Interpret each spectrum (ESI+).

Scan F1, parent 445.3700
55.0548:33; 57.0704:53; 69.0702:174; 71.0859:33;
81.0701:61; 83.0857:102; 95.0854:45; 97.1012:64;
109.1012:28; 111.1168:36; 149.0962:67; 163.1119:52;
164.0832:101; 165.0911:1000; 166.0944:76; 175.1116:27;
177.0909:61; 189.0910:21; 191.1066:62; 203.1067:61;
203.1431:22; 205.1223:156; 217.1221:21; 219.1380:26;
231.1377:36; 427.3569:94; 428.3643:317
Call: Ion C29H49O3+, likely [M+H]+ of C29H48O3; structure open. Likely class: Prenol lipids. It comes off at 5.9 min.
Candidates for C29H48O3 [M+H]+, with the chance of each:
  Cc1c(C)c2c(c(C)c1O)CC(=O)C(C)(CCCC(C)CCCC(C)CCCC(C)C)O2, p=0.17
  Cc1c(C)c2c(c(C)c1O)CCC(C)(CCCC(C)CCCC(C)CCCC1(C)CO1)O2 (in silico), p=0.06
  not listed, p=0.77
Assigned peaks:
  m/z 428.3643 C29H48O2+•
  m/z 427.3569 C29H47O2+ (loss of H2O)
  m/z 205.1223 C13H17O2+
  m/z 203.1067 C13H15O2+
  m/z 191.1066 C12H15O2+
  m/z 177.0909 C11H13O2+
  m/z 165.0911 C10H13O2+
  m/z 164.0832 C10H12O2+•
  m/z 163.1119 C11H15O+
  m/z 149.0962 C10H13O+
  m/z 97.1012 C7H13+
  m/z 95.0854 C7H11+
  m/z 83.0857 C6H11+
  m/z 81.0701 C6H9+
  m/z 69.0702 C5H9+
  m/z 57.0704 C4H9+

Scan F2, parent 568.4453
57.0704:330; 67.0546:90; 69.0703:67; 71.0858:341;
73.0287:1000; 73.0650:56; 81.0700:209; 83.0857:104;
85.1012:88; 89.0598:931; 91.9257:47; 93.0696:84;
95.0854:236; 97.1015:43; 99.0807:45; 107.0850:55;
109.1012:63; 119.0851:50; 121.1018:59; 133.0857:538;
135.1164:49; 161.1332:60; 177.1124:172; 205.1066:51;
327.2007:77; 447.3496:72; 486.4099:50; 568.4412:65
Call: Ion C29H62NO9+, likely [M+NH4]+ of C29H58O9; structure open. This scan alone may not settle the call. It comes off at 5.8 min.
Assigned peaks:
  m/z 568.4412 precursor
  m/z 327.2007 C14H31O8+
  m/z 205.1066 C9H17O5+
  m/z 177.1124 C8H17O4+
  m/z 161.1332 C12H17+
  m/z 135.1164 C10H15+
  m/z 119.0851 C9H11+
  m/z 109.1012 C8H13+
  m/z 107.0850 C8H11+
  m/z 99.0807 C6H11O+
  m/z 97.1015 C7H13+
  m/z 95.0854 C7H11+
  m/z 93.0696 C7H9+
  m/z 89.0598 C4H9O2+
  m/z 85.1012 C6H13+
  m/z 83.0857 C6H11+
  m/z 81.0700 C6H9+
  m/z 73.0650 C4H9O+
  m/z 73.0287 C3H5O2+
  m/z 71.0858 C5H11+
  m/z 69.0703 C5H9+
  m/z 67.0546 C5H7+
  m/z 57.0704 C4H9+

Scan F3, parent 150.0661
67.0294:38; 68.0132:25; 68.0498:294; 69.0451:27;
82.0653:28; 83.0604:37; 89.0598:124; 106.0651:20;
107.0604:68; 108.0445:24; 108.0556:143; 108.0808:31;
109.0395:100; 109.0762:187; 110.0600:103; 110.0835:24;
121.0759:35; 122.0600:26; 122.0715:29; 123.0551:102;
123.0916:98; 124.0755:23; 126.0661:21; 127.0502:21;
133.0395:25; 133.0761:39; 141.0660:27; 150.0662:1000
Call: Tentative composition C7H8N3O+. It comes off at 6.0 min.
Assigned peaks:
  m/z 150.0662 precursor
  m/z 133.0395 C7H5N2O+ (loss of NH3)
  m/z 123.0551 C6H7N2O+ (loss of HCN)
  m/z 122.0715 C6H8N3+ (loss of CO)
  m/z 110.0600 C6H8NO+ (loss of CN2)
  m/z 109.0395 C5H5N2O+ (loss of C2H3N)
  m/z 108.0556 C5H6N3+ (loss of C2H2O)
  m/z 108.0445 C6H6NO+ (loss of CH2N2)
  m/z 107.0604 C6H7N2+ (loss of HNCO)
  m/z 83.0604 C4H7N2+ (loss of C3HNO)
  m/z 82.0653 C5H8N+ (loss of C2N2O)
  m/z 69.0451 C3H5N2+ (loss of C4H3NO)
  m/z 68.0498 C4H6N+ (loss of C3H2N2O)
  m/z 68.0132 C3H2NO+ (loss of C4H6N2)
  m/z 67.0294 C3H3N2+ (loss of C4H5NO)

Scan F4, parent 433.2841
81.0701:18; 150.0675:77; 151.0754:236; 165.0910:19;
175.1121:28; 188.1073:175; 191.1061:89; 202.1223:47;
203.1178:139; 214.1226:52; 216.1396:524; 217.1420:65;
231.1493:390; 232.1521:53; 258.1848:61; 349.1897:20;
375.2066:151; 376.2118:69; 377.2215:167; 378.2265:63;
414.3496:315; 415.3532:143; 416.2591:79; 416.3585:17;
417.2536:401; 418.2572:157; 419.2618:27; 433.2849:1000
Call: Tentative composition C28H37N2O2+. This spectrum alone may not be enough to confirm it. It comes off at 5.8 min.
Candidates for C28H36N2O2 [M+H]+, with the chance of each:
  CCOc1ccc2c(c1)C(C)=CC(C)(C)N2c1cc(OCC)cc2c1NC(C)(C)C=C2C, p=0.42
  not listed, p=0.58
Assigned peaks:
  m/z 433.2849 precursor
  m/z 417.2536 C27H33N2O2+ (loss of CH4)
  m/z 416.2591 C28H34NO2+ (loss of NH3)
  m/z 377.2215 C24H29N2O2+ (loss of C4H8)
  m/z 375.2066 C24H27N2O2+ (loss of C4H10)
  m/z 258.1848 C17H24NO+ (loss of C11H13NO)
  m/z 231.1493 C14H19N2O+
  m/z 216.1396 C14H18NO+
  m/z 214.1226 C14H16NO+
  m/z 203.1178 C12H15N2O+
  m/z 202.1223 C13H16NO+
  m/z 191.1061 C12H15O2+
  m/z 188.1073 C12H14NO+
  m/z 175.1121 C12H15O+
  m/z 151.0754 C9H11O2+
  m/z 150.0675 C9H10O2+•

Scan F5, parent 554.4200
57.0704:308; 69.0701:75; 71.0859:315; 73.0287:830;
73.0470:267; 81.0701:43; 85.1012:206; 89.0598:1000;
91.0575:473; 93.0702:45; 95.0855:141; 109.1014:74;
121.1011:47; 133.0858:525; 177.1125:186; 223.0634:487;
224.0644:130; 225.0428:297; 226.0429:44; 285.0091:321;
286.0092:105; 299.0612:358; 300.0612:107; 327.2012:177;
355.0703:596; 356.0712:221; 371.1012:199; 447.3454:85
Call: Small ions: 109.1014 C8H13+, 95.0855 C7H11+, 89.0598 C4H9O2+, 85.1012 C6H13+, 73.0287 C3H5O2+, 71.0859 C5H11+, 69.0701 C5H9+, 57.0704 C4H9+. Possible markers: 89.0598 (polyethylene glycol unit). No confident formula. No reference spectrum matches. It comes off at 5.7 min.

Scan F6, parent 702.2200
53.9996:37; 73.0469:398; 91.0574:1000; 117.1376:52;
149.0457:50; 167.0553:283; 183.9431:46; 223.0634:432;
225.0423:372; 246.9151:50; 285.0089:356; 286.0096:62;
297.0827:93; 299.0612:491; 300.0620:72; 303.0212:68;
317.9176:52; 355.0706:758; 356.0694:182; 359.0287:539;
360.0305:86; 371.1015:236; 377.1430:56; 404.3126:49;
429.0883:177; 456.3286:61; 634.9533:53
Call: Reads as siloxane background ion. It comes off at 6.0 min.

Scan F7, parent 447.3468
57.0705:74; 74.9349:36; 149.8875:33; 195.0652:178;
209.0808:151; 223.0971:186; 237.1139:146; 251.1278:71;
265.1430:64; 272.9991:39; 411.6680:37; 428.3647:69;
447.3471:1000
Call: Tentative composition C28H47O4+. This scan alone may not settle the call. It comes off at 5.8 min.
Assigned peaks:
  m/z 447.3471 precursor
  m/z 265.1430 C15H21O4+ (loss of C13H26)
  m/z 251.1278 C14H19O4+ (loss of C14H28)
  m/z 223.0971 C12H15O4+
  m/z 209.0808 C11H13O4+
  m/z 195.0652 C10H11O4+
  m/z 57.0705 C4H9+

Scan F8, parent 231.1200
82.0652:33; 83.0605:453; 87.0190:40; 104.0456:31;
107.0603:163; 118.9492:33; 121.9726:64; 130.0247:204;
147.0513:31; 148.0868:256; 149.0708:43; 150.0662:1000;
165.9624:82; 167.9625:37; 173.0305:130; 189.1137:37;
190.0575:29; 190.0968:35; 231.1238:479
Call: Small ions: 107.0603 C6H7N2+, 83.0605 C4H7N2+. No confident formula. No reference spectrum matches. It comes off at 6.0 min.

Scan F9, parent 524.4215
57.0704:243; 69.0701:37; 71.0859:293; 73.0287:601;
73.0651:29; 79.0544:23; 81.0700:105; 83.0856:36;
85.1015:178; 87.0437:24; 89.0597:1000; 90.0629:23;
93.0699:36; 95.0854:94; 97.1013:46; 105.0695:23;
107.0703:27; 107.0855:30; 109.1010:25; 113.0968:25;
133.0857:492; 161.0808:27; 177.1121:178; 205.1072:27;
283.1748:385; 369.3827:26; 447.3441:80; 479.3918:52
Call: Small ions: 95.0854 C7H11+, 89.0597 C4H9O2+, 85.1015 C6H13+, 81.0700 C6H9+, 73.0287 C3H5O2+, 71.0859 C5H11+, 57.0704 C4H9+. Possible markers: 89.0597 (polyethylene glycol unit). No confident formula. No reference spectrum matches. It comes off at 5.8 min.

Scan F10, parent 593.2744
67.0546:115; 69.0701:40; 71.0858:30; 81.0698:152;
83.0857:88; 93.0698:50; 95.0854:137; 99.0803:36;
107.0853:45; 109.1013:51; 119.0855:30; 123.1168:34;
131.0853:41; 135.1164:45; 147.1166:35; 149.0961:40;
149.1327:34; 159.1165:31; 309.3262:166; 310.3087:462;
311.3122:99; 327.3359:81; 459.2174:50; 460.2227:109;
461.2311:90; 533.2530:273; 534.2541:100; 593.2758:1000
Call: Mass differences fit C2H4O2 to 533.2530, C5H8O4 to 461.2311. Small ions: 159.1165 C12H15+, 149.1327 C11H17+, 147.1166 C11H15+, 135.1164 C10H15+, 131.0853 C10H11+, 123.1168 C9H15+, 119.0855 C9H11+, 109.1013 C8H13+, 107.0853 C8H11+, 95.0854 C7H11+, 93.0698 C7H9+, 83.0857 C6H11+, 81.0698 C6H9+, 71.0858 C5H11+, 69.0701 C5H9+, 67.0546 C5H7+. No confident formula. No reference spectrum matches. It comes off at 5.7 min.

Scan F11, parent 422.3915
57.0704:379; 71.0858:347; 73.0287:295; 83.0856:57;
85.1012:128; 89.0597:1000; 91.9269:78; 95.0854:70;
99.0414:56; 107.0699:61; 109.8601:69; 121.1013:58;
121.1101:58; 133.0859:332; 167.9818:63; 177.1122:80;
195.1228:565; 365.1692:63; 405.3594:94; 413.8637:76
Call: Small ions: 107.0699 C4H11O3+, 95.0854 C7H11+, 89.0597 C4H9O2+, 85.1012 C6H13+, 83.0856 C6H11+, 73.0287 C3H5O2+, 71.0858 C5H11+, 57.0704 C4H9+. Possible markers: 89.0597 (polyethylene glycol unit). No confident formula. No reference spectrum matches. It comes off at 5.8 min.

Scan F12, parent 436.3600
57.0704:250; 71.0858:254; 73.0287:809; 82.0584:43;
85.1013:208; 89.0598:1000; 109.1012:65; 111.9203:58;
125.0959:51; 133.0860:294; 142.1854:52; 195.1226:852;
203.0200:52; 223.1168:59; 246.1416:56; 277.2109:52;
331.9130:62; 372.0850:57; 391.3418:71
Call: Ion C23H50NO6+, likely [M+NH4]+ of C23H46O6; structure open. Likely class: Carboxylic acids and derivatives. It comes off at 5.8 min.
Candidates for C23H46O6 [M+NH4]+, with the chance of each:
  CCCCCCCCCCCCCCOCCOCCOCCOCCOC=O (in silico), p=0.21
  not listed, p=0.79
Assigned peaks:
  m/z 391.3418 C22H47O5+ (loss of CH3NO)
  m/z 223.1168 C9H19O6+
  m/z 195.1226 C8H19O5+
  m/z 125.0959 C8H13O+
  m/z 109.1012 C8H13+
  m/z 85.1013 C6H13+
  m/z 73.0287 C3H5O2+
  m/z 71.0858 C5H11+
  m/z 57.0704 C4H9+

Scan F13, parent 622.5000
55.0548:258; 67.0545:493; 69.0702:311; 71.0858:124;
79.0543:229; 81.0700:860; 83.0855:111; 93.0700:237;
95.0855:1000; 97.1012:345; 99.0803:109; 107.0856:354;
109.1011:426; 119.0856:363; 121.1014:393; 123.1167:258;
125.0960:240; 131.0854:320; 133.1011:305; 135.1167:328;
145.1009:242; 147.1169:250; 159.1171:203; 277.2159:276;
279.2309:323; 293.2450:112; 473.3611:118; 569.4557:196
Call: Small ions: 159.1171 C12H15+, 147.1169 C11H15+, 145.1009 C11H13+, 135.1167 C10H15+, 131.0854 C10H11+, 123.1167 C9H15+, 119.0856 C9H11+, 109.1011 C8H13+, 107.0856 C8H11+, 97.1012 C7H13+, 95.0855 C7H11+, 93.0700 C7H9+, 83.0855 C6H11+, 81.0700 C6H9+, 79.0543 C6H7+, 71.0858 C5H11+, 69.0702 C5H9+, 67.0545 C5H7+, 55.0548 C4H7+. Tentative formulas, best first: C37H68NO6+ (100% of fragment height). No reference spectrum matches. It comes off at 5.8 min.

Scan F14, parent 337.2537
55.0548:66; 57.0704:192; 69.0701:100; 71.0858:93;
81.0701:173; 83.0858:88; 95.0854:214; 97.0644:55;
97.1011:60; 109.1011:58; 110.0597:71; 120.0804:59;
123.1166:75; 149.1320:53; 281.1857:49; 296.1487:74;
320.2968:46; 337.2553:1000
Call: Small ions: 149.1320 C11H17+, 123.1166 C9H15+, 120.0804 C8H10N+, 109.1011 C8H13+, 97.1011 C7H13+, 95.0854 C7H11+, 83.0858 C6H11+, 81.0701 C6H9+, 71.0858 C5H11+, 69.0701 C5H9+, 57.0704 C4H9+, 55.0548 C4H7+. Possible markers: 120.0804 (phenylalanine immonium). Tentative formulas, best first: C24H33O+ (75% of fragment height). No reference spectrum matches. It comes off at 5.7 min.

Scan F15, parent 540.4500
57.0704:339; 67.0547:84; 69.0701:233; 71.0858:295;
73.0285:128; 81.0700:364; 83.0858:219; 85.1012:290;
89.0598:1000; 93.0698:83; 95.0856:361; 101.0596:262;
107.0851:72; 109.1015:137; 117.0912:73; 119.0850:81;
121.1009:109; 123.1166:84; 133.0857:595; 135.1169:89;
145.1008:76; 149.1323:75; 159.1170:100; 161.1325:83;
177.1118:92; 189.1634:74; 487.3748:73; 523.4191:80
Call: Tentative composition C28H62NO8+. This scan alone may not settle the call. It comes off at 5.7 min.
Candidates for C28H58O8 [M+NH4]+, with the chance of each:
  CCCCCCCCCCCCCCOCCOCCOCCOCCOCCOCCOCCO, p=0.26
  CCCCCCCCCCOCCOCCOCCOCCOCCOCCOCCOCCCC, p=0.05
  CCCCCCCCOCCOCCOCCOCCOCCOCCOCCOCCCCCC, p=0.03
  not listed, p=0.66
Assigned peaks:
  m/z 523.4191 C28H59O8+ (loss of NH3)
  m/z 189.1634 C14H21+
  m/z 161.1325 C12H17+
  m/z 159.1170 C12H15+
  m/z 149.1323 C11H17+
  m/z 145.1008 C11H13+
  m/z 135.1169 C10H15+
  m/z 123.1166 C9H15+
  m/z 119.0850 C9H11+
  m/z 117.0912 C6H13O2+
  m/z 109.1015 C8H13+
  m/z 107.0851 C8H11+
  m/z 101.0596 C5H9O2+
  m/z 95.0856 C7H11+
  m/z 93.0698 C7H9+
  m/z 85.1012 C6H13+
  m/z 83.0858 C6H11+
  m/z 81.0700 C6H9+
  m/z 73.0285 C3H5O2+
  m/z 71.0858 C5H11+
  m/z 69.0701 C5H9+
  m/z 67.0547 C5H7+
  m/z 57.0704 C4H9+

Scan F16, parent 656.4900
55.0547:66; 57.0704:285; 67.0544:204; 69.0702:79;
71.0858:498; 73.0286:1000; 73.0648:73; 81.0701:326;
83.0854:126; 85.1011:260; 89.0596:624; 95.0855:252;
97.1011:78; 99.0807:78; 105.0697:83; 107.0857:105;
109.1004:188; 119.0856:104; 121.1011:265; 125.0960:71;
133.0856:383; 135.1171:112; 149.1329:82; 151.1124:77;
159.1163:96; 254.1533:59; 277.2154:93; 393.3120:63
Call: Ion C33H70NO11+, likely [M+NH4]+ of C33H66O11; structure open. This scan alone may not settle the call. It comes off at 5.8 min.
Assigned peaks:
  m/z 277.2154 C18H29O2+
  m/z 254.1533 C17H20NO+
  m/z 159.1163 C12H15+
  m/z 151.1124 C10H15O+
  m/z 149.1329 C11H17+
  m/z 135.1171 C10H15+
  m/z 125.0960 C8H13O+
  m/z 119.0856 C9H11+
  m/z 109.1004 C8H13+
  m/z 107.0857 C8H11+
  m/z 105.0697 C8H9+
  m/z 99.0807 C6H11O+
  m/z 97.1011 C7H13+
  m/z 95.0855 C7H11+
  m/z 89.0596 C4H9O2+
  m/z 85.1011 C6H13+
  m/z 83.0854 C6H11+
  m/z 81.0701 C6H9+
  m/z 73.0648 C4H9O+
  m/z 73.0286 C3H5O2+
  m/z 71.0858 C5H11+
  m/z 69.0702 C5H9+
  m/z 67.0544 C5H7+
  m/z 57.0704 C4H9+
  m/z 55.0547 C4H7+

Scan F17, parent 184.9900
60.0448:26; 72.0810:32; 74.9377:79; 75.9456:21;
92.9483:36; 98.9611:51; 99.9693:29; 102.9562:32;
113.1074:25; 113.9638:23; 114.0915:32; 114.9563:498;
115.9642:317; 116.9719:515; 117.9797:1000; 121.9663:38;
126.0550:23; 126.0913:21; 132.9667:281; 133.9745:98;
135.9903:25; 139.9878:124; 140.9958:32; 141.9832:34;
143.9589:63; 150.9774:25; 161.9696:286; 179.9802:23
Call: Reads as inorganic or metal-containing ion. It comes off at 5.7 min.

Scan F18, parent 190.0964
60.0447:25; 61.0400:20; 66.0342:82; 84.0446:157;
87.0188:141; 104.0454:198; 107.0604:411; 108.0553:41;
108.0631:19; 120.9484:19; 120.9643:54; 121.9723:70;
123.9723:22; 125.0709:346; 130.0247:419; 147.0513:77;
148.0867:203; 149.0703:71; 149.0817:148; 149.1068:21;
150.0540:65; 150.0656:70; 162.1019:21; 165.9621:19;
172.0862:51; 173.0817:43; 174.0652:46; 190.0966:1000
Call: Ion C10H12N3O+, likely [M+H]+ of C10H11N3O; structure open. This scan alone may not settle the call. It comes off at 5.7 min.
Candidates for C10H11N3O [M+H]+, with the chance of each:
  Cc1cc(C)n2c(=O)cc(C)nc2n1 (in silico), p=0.16
  not listed, p=0.84
Assigned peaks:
  m/z 190.0966 precursor
  m/z 174.0652 C9H8N3O+ (loss of CH4)
  m/z 172.0862 C10H10N3+ (loss of H2O)
  m/z 162.1019 C9H12N3+ (loss of CO)
  m/z 150.0656 C7H8N3O+ (loss of C3H4)
  m/z 149.0703 C8H9N2O+ (loss of C2H3N)
  m/z 148.0867 C8H10N3+ (loss of C2H2O)
  m/z 125.0709 C6H9N2O+ (loss of C4H3N)
  m/z 108.0553 C5H6N3+ (loss of C5H6O)
  m/z 107.0604 C6H7N2+ (loss of C4H5NO)
  m/z 84.0446 C4H6NO+ (loss of C6H6N2)
  m/z 66.0342 C4H4N+ (loss of C6H8N2O)
  m/z 60.0447 C2H6NO+ (loss of C8H6N2)

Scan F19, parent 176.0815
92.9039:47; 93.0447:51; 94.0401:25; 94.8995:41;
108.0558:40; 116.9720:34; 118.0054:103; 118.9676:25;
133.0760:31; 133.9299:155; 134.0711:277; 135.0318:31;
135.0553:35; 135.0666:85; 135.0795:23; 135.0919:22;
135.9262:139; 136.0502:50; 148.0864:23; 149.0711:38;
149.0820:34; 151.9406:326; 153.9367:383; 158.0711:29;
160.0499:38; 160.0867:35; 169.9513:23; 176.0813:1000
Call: Composition C9H10N3O+; not identified further. Another ion of the same compound would help confirm this. It comes off at 6.0 min.

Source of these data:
Organism or sample type: Mus musculus
Instrument: Q Exactive
Preparation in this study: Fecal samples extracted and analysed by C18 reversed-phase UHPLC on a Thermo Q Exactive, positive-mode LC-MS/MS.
Latitude and longitude as deposited: 42.06 N, 87.67 W
Treatment: control (no sleep disruption)
Method: C18 RP UHPLC, Q Exactive, positive mode
Medium: regular chow diet
Time: before sleep disruption
Material: feces
Strain: C57BL/6N
Dataset: ONR MouseStudy
Tags: Sleep Disruption
